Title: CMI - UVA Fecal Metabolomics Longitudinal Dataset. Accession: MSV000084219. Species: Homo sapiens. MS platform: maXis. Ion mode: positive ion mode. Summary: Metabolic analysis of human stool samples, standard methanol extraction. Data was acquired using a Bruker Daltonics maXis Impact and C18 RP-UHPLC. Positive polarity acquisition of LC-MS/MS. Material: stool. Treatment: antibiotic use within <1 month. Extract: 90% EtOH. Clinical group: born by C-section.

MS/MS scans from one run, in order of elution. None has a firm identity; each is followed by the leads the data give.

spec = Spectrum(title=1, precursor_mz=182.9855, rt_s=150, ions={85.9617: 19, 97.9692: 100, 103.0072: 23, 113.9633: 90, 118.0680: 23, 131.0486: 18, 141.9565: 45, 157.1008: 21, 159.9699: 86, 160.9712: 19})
Likely inorganic or metal-containing ion. This scan alone may not settle the call.

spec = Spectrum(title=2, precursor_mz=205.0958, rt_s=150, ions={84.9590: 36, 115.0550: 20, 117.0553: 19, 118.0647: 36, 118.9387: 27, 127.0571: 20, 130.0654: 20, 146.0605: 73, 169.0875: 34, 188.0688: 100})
The ion is C11H13N2O2+. This scan alone may not settle the call.

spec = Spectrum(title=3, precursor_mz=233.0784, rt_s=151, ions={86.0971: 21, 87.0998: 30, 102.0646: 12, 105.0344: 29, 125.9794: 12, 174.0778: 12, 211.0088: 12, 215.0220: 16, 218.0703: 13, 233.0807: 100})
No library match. No confident formula.

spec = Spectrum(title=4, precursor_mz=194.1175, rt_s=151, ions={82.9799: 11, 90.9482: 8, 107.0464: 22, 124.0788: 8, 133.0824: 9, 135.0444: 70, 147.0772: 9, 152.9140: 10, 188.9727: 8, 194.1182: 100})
The ion is C11H16NO2+.

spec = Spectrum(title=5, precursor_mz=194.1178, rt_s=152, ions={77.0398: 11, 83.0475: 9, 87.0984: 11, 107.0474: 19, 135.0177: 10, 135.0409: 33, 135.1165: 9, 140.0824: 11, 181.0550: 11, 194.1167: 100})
C11H16NO2+; most likely C11H15NO2 as [M+H]+. No structure assigned.

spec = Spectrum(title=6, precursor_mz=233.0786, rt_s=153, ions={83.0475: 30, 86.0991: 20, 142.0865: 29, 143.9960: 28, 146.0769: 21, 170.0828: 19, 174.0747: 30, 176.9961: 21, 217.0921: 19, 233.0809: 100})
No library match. No confident formula. Low-mass fragments fit 142.0865 C7H12NO2+.

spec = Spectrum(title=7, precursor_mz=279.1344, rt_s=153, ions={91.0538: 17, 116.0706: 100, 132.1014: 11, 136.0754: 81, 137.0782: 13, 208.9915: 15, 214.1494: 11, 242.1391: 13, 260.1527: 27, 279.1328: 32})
Tentatively tyrosyl-proline, NC(Cc1ccc(O)cc1)C(=O)N1CCCC1C(=O)O or a related isomer (C14H18N2O4, [M+H]+).
Peaks:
- 91.0538 C7H7+
- 116.0706 C5H10NO2+
- 132.1014 C6H14NO2+
- 136.0754 C8H10NO+
- 279.1328 precursor
Structure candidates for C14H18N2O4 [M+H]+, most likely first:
- tyrosyl-proline, NC(Cc1ccc(O)cc1)C(=O)N1CCCC1C(=O)O (0.41)
- none of these (0.59)

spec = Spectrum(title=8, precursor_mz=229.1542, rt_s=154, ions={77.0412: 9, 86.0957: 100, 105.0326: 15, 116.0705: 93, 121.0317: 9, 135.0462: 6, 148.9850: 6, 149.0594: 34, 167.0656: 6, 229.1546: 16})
C11H21N2O3+; most likely C11H20N2O3 as [M+H]+. No structure assigned. Class: Carboxylic acids and derivatives.
Peaks:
- 86.0957 C5H12N+
- 105.0326 C7H5O+
- 116.0705 C5H10NO2+
- 229.1546 precursor
Structure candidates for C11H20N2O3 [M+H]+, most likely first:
- Leucylproline, CC(C)CC(N)C(=O)N1CCCC1C(=O)O (0.18)
- H-Ile-Pro-OH, CCC(C)C(N)C(=O)N1CCCC1C(=O)O (0.14)
- none of these (0.68)

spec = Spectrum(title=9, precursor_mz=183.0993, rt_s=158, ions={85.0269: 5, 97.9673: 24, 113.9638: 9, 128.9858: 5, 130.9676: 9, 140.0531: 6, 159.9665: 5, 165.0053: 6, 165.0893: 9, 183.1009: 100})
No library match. No confident formula. Losses from the precursor: H2O to 165.0893.

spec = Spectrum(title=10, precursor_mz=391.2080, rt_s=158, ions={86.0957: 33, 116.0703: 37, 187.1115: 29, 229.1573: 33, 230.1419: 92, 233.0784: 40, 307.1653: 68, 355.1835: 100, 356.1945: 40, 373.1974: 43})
C17H31N2O8+; most likely C17H30N2O8 as [M+H]+. No structure assigned.
Peaks:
- 86.0957 C5H12N+
- 116.0703 C5H10NO2+
- 187.1115 C13H15O+
- 229.1573 C16H21O+
- 230.1419 C14H18N2O+•
- 307.1653 C16H23N2O4+ (loss of CH8O4)
- 356.1945 C17H28N2O6+•
- 373.1974 C17H29N2O7+ (loss of H2O)

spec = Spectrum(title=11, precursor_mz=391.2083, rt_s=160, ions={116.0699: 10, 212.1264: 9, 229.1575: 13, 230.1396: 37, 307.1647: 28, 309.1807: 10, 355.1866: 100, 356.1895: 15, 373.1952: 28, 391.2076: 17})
C17H31N2O8+; most likely C17H30N2O8 as [M+H]+. No structure assigned.
Peaks:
- 116.0699 C5H10NO2+
- 229.1575 C16H21O+
- 230.1396 C11H20NO4+
- 307.1647 C16H23N2O4+ (loss of CH8O4)
- 309.1807 C16H25N2O4+ (loss of CH6O4)
- 355.1866 C17H27N2O6+ (loss of 2 H2O)
- 373.1952 C17H29N2O7+ (loss of H2O)
- 391.2076 precursor
Structure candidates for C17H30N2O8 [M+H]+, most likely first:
- CC(C)CC(NCC(=O)C(O)C(O)C(O)CO)C(=O)N1CCCC1C(=O)O (in silico) (0.17)
- CCC(C)C(NCC(=O)C(O)C(O)C(O)CO)C(=O)N1CCCC1C(=O)O (in silico) (0.03)
- none of these (0.80)

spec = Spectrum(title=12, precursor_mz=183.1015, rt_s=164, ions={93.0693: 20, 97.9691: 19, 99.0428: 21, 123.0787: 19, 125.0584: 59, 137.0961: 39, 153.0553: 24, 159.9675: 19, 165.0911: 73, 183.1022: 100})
C10H15O3+; most likely C10H14O3 as [M+H]+. No structure assigned.
Peaks:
- 93.0693 C7H9+ (loss of C3H6O3)
- 137.0961 C9H13O+ (loss of CH2O2)
- 153.0553 C8H9O3+ (loss of C2H6)
- 165.0911 C10H13O2+ (loss of H2O)
- 183.1022 precursor

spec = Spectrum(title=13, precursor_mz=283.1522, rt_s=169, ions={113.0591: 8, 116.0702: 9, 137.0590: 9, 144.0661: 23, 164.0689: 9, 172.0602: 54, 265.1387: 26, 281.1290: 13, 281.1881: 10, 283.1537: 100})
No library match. No confident formula. Low-mass fragments fit 116.0702 C5H10NO2+.

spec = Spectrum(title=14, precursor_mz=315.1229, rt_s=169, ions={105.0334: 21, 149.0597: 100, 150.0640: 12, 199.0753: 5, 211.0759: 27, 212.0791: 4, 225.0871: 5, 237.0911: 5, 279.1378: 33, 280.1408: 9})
Tentatively Diethylene glycol dibenzoate, O=C(OCCOCCOC(=O)c1ccccc1)c1ccccc1 or a related isomer (C18H18O5, [M+H]+).
Peaks:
- 105.0334 C7H5O+
- 149.0597 C9H9O2+
- 199.0753 C13H11O2+
- 211.0759 C14H11O2+
- 237.0911 C16H13O2+ (loss of C2H6O3)
Structure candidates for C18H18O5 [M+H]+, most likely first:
- Diethylene glycol dibenzoate, O=C(OCCOCCOC(=O)c1ccccc1)c1ccccc1 (0.35)
- none of these (0.65)

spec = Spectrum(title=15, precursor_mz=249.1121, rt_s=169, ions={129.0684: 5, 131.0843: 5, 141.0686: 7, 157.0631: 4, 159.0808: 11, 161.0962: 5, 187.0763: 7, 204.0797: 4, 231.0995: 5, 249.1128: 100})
The ion is C14H17O4+. This scan alone may not settle the call.

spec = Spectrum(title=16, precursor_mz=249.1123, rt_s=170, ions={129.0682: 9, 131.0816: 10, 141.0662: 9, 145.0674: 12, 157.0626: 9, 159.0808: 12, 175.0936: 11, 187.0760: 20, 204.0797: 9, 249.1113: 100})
The ion is C14H17O4+.

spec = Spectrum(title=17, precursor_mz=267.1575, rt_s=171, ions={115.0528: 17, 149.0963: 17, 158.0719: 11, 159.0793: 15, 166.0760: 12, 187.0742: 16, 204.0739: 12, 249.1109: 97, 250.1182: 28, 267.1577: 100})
Tentative composition C15H23O4+. This scan alone may not settle the call.

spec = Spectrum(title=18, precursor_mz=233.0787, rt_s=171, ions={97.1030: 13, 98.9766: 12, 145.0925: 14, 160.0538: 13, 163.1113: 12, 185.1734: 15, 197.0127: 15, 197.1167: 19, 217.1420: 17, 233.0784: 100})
Tentative composition C11H14NaO4+. Another ion of the same compound would help confirm this. Some main peaks are unassigned, so the spectrum may be mixed.

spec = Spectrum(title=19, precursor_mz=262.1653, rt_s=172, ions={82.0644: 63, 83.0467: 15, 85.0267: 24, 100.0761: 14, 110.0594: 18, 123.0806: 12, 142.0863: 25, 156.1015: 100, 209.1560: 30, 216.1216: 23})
C12H24NO5+; most likely C12H23NO5 as [M+H]+. No structure assigned.
Peaks:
- 82.0644 C5H8N+
- 100.0761 C5H10NO+
- 110.0594 C6H8NO+
- 123.0806 C8H11O+
- 142.0863 C7H12NO2+
- 156.1015 C8H14NO2+
- 216.1216 C10H18NO4+ (loss of C2H6O)
Structure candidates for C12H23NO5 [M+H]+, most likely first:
- methyl 4-(2,2-diethoxyethyl)morpholine-3-carboxylate, CCOC(CN1CCOCC1C(=O)OC)OCC (0.06)
- CCOC(CN1CC(O)CC1C(=O)OC)OCC (0.05)
- none of these (0.89)

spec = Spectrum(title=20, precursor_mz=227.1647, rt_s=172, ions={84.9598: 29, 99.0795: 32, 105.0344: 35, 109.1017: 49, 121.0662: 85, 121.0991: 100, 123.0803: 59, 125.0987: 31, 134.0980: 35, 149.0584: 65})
Tentative composition C13H23O3+. Some main peaks are unassigned, so the spectrum may be mixed.

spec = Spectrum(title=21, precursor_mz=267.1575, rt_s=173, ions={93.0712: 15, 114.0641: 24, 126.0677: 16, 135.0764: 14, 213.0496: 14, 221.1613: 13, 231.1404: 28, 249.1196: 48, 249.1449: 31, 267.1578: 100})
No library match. No confident formula.

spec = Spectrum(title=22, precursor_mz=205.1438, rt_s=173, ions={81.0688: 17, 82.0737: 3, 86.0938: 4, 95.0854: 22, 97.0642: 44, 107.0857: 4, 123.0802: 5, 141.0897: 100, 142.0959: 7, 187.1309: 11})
The ion is C10H21O4+. This scan alone may not settle the call.

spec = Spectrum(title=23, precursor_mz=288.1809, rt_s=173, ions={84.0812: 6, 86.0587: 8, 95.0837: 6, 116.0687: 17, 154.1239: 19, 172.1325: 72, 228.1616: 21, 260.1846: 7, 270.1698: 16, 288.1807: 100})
C14H26NO5+; most likely C14H25NO5 as [M+H]+. No structure assigned.
Peaks:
- 84.0812 C5H10N+
- 172.1325 C9H18NO2+
- 260.1846 C13H26NO4+ (loss of CO)
- 270.1698 C14H24NO4+ (loss of H2O)
- 288.1807 precursor

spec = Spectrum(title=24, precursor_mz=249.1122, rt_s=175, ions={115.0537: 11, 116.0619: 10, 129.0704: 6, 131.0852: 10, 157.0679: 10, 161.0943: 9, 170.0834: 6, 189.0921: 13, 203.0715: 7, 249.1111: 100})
The ion is C14H17O4+.

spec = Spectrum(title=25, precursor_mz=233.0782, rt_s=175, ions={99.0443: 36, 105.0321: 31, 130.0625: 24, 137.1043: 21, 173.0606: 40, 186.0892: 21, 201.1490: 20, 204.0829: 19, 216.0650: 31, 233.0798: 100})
Tentative composition C11H14NaO4+.

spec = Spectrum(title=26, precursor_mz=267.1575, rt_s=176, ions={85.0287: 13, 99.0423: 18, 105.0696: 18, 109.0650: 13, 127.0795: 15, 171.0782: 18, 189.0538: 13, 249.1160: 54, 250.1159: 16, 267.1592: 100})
The ion is C15H23O4+. This scan alone may not settle the call.

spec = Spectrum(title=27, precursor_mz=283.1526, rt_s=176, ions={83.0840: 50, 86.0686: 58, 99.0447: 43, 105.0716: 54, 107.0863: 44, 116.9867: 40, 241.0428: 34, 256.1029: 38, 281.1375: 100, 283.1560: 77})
Tentative composition C15H23O5+. This scan alone may not settle the call. Some main peaks are unassigned, so the spectrum may be mixed.

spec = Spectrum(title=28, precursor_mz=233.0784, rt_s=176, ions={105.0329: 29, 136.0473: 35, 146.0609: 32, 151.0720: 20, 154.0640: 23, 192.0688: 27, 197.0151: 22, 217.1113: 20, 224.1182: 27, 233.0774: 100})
The ion is C11H14NaO4+. Another ion of the same compound would help confirm this. Some main peaks are unassigned, so the spectrum may be mixed.

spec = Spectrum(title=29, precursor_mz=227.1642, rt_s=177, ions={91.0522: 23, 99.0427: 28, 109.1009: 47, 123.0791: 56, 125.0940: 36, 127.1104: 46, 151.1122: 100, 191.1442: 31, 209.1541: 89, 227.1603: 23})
C13H23O3+; most likely C13H22O3 as [M+H]+. No structure assigned.
Peaks:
- 109.1009 C8H13+
- 151.1122 C10H15O+ (loss of C3H8O2)
- 191.1442 C13H19O+ (loss of 2 H2O)
- 209.1541 C13H21O2+ (loss of H2O)
Structure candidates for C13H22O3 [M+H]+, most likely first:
- 6,6-dimethyl-2,5,10-undecanetrione, CC(=O)CCCC(C)(C)C(=O)CCC(C)=O (0.18)
- none of these (0.82)

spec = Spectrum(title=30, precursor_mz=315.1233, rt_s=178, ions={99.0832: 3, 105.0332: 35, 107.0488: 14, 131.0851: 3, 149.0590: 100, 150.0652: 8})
Likely Diethylene glycol dibenzoate, O=C(OCCOCCOC(=O)c1ccccc1)c1ccccc1 or a close isomer (C18H18O5, [M+H]+).
Peaks:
- 105.0332 C7H5O+
- 107.0488 C7H7O+
- 149.0590 C9H9O2+
Structure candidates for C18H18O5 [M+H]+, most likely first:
- Diethylene glycol dibenzoate, O=C(OCCOCCOC(=O)c1ccccc1)c1ccccc1 (0.34)
- none of these (0.66)

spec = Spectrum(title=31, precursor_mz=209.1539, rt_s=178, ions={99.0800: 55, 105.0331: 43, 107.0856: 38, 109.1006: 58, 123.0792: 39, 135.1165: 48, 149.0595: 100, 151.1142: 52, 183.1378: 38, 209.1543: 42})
The ion is C13H21O2+.

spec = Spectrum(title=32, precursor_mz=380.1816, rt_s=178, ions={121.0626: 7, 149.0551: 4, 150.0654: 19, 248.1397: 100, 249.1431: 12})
Likely CCCCCC(=O)Cc1cnc2ccn(C3OC(CO)C(O)C3O)c(=O)n12 (C18H25N3O6, [M+H]+).
Peaks:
- 150.0654 C7H8N3O+
- 248.1397 C13H18N3O2+ (piece *n1ccc2ncc(CC(=O)CCCCC)n2c1=O)
Structure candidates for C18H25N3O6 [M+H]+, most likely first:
- CCCCCC(=O)Cc1cnc2ccn(C3OC(CO)C(O)C3O)c(=O)n12 (0.76)
- none of these (0.24)

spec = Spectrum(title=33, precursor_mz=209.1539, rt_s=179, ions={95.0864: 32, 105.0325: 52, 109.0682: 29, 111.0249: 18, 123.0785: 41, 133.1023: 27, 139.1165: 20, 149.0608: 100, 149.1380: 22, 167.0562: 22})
C13H21O2+; most likely C13H20O2 as [M+H]+. No structure assigned. Some main peaks are unassigned, so the spectrum may be mixed.

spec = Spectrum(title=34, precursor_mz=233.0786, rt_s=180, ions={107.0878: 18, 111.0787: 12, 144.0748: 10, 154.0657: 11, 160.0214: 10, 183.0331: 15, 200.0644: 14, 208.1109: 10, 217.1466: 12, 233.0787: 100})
Tentative composition C11H14NaO4+.
